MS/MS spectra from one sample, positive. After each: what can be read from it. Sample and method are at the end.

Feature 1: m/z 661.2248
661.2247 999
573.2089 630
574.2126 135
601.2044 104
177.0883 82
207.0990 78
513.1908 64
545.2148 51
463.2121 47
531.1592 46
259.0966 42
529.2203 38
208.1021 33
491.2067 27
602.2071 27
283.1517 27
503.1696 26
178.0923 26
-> Neutral losses: C2H4O2 to 601.2044. Assigned ions: 601.2044 C32H34NaO10+, 573.2089 C31H34NaO9+, 177.0883 C9H14NaO2+. Likely CC(=O)OC1(C)C(=O)C2=COC3(C=C2C(=C2C(=O)C(C)(OC(C)=O)C(=O)C4=COC5(CCCC(C)O5)CC42)C1=O)CCCC(C)O3 (C34H38O12, [M+Na]+). Confidence 0.77. Elutes at 321 s.
Chance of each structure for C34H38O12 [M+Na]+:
- CC(=O)OC1(C)C(=O)C2=COC3(C=C2C(=C2C(=O)C(C)(OC(C)=O)C(=O)C4=COC5(CCCC(C)O5)CC42)C1=O)CCCC(C)O3 (77%)
- something else (23%)

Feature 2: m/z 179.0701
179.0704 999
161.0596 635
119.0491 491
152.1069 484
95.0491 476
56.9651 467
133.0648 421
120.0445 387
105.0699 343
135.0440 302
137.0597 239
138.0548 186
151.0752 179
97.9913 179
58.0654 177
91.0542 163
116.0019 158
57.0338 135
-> Neutral losses: H2O to 161.0596, CH2O2 to 133.0648, C2H4O2 to 119.0491, C2H2O3 to 105.0699. Fragments: 161.0596 C10H9O2+, 119.0491 C8H7O+, 95.0491 C6H7O+. Likely formula C10H10O3 ([M+H]+, ion C10H11O3+). Confidence 0.88. Elutes at 323 s.

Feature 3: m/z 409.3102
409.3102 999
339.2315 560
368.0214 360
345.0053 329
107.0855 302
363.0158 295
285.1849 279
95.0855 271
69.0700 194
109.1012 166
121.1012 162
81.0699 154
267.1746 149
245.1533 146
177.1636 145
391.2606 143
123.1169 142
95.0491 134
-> Ion formula probably C28H41O2+. A better scan would help confirm this. Confidence 0.76. Elutes at 323 s.

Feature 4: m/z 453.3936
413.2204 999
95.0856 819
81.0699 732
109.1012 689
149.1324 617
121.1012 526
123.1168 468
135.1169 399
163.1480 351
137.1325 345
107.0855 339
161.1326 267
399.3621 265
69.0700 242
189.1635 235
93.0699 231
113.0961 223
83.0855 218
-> Neutral losses: 3 H2O to 399.3621. Fragments: 149.1324 C11H17+, 109.1012 C8H13+, 95.0856 C7H11+, 81.0699 C6H9+. Ion formula probably C28H53O4+. Confidence 0.57. Elutes at 324 s.

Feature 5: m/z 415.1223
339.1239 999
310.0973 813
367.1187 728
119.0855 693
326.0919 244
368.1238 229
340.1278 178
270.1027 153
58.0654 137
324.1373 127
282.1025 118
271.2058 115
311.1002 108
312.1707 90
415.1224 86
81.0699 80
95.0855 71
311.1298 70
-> Neutral losses: CH4S to 367.1187. Tentative formulas, best first: C20H20FN4O3S+ (87% of fragment height); C23H19N4O2S+ (76% of fragment height). The first would be C20H19FN4O3S as [M+H]+. Assuming C20H20FN4O3S+: assigned ions: 339.1239 C18H16FN4O2+, 310.0973 C20H12N3O+. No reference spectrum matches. Elutes at 325 s.

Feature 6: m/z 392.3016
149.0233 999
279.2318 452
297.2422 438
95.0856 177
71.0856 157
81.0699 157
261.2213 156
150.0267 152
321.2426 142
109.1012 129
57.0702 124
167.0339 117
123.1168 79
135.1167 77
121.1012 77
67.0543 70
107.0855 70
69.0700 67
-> Likely formula C20H38O6 ([M+NH4]+, ion C20H42NO6+). A better scan would help confirm this. Confidence 0.84. Elutes at 325 s.

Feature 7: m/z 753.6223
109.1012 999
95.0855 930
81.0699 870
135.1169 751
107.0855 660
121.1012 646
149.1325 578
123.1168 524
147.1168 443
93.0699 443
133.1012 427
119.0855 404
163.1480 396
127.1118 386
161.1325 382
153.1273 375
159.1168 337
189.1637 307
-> Low-mass fragments fit 109.1012 C8H13+, 95.0855 C7H11+, 81.0699 C6H9+. Tentative formulas, best first: C45H85O8+ (100% of fragment height). The first would be C45H84O8 as [M+H]+. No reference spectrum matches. Elutes at 328 s.

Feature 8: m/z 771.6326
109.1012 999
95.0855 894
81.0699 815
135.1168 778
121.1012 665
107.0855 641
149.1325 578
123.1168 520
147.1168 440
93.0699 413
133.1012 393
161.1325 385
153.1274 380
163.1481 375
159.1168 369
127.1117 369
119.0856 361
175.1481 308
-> Low-mass fragments fit 109.1012 C8H13+, 95.0855 C7H11+, 81.0699 C6H9+. No confident formula. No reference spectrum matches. Elutes at 328 s.

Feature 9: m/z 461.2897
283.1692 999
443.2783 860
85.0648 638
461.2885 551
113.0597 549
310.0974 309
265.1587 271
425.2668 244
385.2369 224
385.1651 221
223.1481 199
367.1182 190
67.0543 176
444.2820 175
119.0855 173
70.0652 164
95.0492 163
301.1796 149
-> Neutral losses: H2O to 443.2783. Low-mass fragments fit 113.0597 C6H9O2+, 85.0648 C5H9O+, 67.0543 C5H7+. No confident formula. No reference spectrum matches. Elutes at 329 s.

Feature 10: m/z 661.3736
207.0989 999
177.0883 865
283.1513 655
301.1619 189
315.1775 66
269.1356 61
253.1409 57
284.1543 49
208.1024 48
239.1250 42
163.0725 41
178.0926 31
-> No confident formula. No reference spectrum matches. Elutes at 331 s.

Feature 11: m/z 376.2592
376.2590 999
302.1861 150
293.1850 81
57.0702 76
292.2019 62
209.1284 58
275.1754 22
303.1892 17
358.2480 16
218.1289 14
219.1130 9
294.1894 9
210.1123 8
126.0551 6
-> Neutral losses: H2O to 358.2480. Fragments: 302.1861 C17H24N3O2+, 293.1850 C16H25N2O3+, 292.2019 C16H26N3O2+, 57.0702 C4H9+. Likely CC(C)(C)C(=O)Nc1cc(NC(=O)C(C)(C)C)cc(NC(=O)C(C)(C)C)c1 (C21H33N3O3, [M+H]+). Likely class: Benzene and substituted derivatives. Confidence 0.76. Elutes at 331 s.
Chance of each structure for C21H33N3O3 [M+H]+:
- CC(C)(C)C(=O)Nc1cc(NC(=O)C(C)(C)C)cc(NC(=O)C(C)(C)C)c1 (76%)
- something else (24%)

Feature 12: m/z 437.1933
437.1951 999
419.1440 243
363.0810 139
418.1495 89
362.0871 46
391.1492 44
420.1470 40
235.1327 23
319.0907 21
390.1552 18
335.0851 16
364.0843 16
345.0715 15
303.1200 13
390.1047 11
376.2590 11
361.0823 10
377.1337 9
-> Ion formula probably C24H30NaO6+. A better scan would help confirm this. Elutes at 332 s.

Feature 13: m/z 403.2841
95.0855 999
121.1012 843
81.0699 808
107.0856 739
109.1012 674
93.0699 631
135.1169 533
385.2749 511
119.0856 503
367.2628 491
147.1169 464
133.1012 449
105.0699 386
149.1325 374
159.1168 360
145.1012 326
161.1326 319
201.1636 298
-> Neutral losses: 2 H2O to 367.2628. Fragments: 95.0855 C7H11+, 81.0699 C6H9+. [M+H]+ of C25H38O4; best candidate, uncertain: terpestacin, CC1=CCC2(C)C(=O)C(O)=C(C(C)CO)C2CC=C(C)C(O)CCC(C)=CCC1. Confidence 0.51. Elutes at 333 s.
Chance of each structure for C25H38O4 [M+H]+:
- terpestacin, CC1=CCC2(C)C(=O)C(O)=C(C(C)CO)C2CC=C(C)C(O)CCC(C)=CCC1 (51%)
- something else (49%)

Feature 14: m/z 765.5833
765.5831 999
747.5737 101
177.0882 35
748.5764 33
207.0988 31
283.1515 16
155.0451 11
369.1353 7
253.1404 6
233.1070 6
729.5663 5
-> Neutral losses: H2O to 747.5737. Low-mass fragments fit 155.0451 C6H7N2O3+. No confident formula. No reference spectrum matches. Elutes at 333 s.

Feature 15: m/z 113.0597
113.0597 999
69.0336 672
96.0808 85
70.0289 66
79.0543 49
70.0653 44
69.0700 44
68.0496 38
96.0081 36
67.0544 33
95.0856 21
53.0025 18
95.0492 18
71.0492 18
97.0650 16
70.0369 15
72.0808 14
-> [M+H-H2O]+ of C6H10O3; best candidate, uncertain: (Hydroxyethyl)methacrylate, C=C(C)C(=O)OCCO. Confidence 0.67. Elutes at 334 s.
Chance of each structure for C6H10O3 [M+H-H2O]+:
- (Hydroxyethyl)methacrylate, C=C(C)C(=O)OCCO (67%)
- something else (33%)

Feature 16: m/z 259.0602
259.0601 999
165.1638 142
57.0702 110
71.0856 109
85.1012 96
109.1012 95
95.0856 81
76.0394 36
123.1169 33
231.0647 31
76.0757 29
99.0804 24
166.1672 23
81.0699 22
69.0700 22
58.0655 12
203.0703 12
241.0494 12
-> Neutral losses: CO to 231.0647. Ion formula probably C14H11O5+. A better scan would help confirm this. Elutes at 334 s.

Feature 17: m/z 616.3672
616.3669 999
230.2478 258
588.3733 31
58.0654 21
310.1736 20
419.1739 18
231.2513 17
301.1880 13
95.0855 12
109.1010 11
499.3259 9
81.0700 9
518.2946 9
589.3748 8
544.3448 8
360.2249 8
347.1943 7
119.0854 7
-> Neutral losses: CO to 588.3733. Ion formula probably C30H51N5NaO7+. Likely class: Peptidomimetics. A better scan would help confirm this. Confidence 0.73. Elutes at 337 s.

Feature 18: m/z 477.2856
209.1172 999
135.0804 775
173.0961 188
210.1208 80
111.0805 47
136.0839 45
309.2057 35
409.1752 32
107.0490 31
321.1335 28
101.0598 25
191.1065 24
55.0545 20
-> Fragments: 209.1172 C12H17O3+, 173.0961 C12H13O+, 135.0804 C9H11O+, 111.0805 C7H11O+. Likely CCCCOCCOCC(O)COc1ccc(C(C)(C)c2ccc(OCC(O)CO)cc2)cc1 (C27H40O7, [M+H]+). Likely class: Benzene and substituted derivatives. Confidence 0.73. Elutes at 338 s.
Chance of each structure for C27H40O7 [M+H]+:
- CCCCOCCOCC(O)COc1ccc(C(C)(C)c2ccc(OCC(O)CO)cc2)cc1 (73%)
- something else (27%)

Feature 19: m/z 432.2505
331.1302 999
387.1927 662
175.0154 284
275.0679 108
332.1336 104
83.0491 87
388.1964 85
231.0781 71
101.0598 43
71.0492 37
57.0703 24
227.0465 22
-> Neutral losses: C2H7N to 387.1927. Low-mass fragments fit 83.0491 C5H7O+. Tentative formulas, best first: C21H39NO6P+ (87% of fragment height). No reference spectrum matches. Elutes at 339 s.

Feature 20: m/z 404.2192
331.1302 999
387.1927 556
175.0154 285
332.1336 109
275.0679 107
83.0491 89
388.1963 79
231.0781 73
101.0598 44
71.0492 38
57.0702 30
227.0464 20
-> Reads as metal adduct ion. Confidence 0.57. Elutes at 339 s.

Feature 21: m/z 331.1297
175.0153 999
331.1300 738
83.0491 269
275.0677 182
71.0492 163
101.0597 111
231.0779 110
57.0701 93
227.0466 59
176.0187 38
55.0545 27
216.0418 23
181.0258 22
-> Neutral losses: C4H8 to 275.0677. Low-mass fragments fit 101.0597 C5H9O2+, 83.0491 C5H7O+, 71.0492 C4H7O+. Tentative formulas, best first: C15H24O6P+ (93% of fragment height). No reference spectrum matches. Elutes at 340 s.

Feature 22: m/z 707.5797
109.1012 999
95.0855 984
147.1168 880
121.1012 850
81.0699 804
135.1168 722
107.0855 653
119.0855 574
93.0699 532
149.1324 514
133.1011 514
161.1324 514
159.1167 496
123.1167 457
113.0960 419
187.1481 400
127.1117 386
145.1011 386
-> Low-mass fragments fit 147.1168 C11H15+, 109.1012 C8H13+, 95.0855 C7H11+. Tentative formulas, best first: C43H79O7+ (100% of fragment height). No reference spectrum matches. Elutes at 340 s.

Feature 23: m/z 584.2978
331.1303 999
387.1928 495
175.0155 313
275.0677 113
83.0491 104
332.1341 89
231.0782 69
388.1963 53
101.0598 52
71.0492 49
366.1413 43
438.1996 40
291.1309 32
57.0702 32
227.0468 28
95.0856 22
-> Tentative formulas, best first: C29H47NO9P+ (91% of fragment height). Assuming C29H47NO9P+: main product ions: 387.1928 C19H32O6P+, 331.1303 C15H24O6P+. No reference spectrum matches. Elutes at 340 s.

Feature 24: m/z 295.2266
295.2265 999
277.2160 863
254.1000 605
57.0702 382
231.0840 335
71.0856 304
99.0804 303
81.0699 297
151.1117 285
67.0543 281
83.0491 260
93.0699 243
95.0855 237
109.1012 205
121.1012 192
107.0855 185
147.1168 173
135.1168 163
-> Neutral losses: H2O to 277.2160. Fragments: 277.2160 C18H29O2+, 151.1117 C10H15O+, 99.0804 C6H11O+, 81.0699 C6H9+, 71.0856 C5H11+, 57.0702 C4H9+. Likely formula C18H30O3 ([M+H]+, ion C18H31O3+). Confidence 0.84. Elutes at 341 s.

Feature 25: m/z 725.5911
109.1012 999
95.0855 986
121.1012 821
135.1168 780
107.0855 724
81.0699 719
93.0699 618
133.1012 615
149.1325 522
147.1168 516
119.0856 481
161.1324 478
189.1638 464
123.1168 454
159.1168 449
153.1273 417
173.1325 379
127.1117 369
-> Tentative formulas, best first: C43H81O8+ (100% of fragment height). The first would be C43H80O8 as [M+H]+. Assuming C43H81O8+: fragment formulas: 109.1012 C8H13+, 95.0855 C7H11+. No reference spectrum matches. Elutes at 342 s.

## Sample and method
Source: Alternaria
Mass spectrometer: Q Exactive
Preparation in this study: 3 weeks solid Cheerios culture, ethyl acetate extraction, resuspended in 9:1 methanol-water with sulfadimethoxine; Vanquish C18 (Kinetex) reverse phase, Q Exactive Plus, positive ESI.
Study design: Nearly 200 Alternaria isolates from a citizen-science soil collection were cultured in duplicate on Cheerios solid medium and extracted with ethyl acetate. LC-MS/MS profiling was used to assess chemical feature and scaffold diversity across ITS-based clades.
Material: fungal culture extract
Time: 3 weeks
Extract: ethyl acetate
Method: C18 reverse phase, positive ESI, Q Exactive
Study: Chemical and Genetic Fungal Diversity
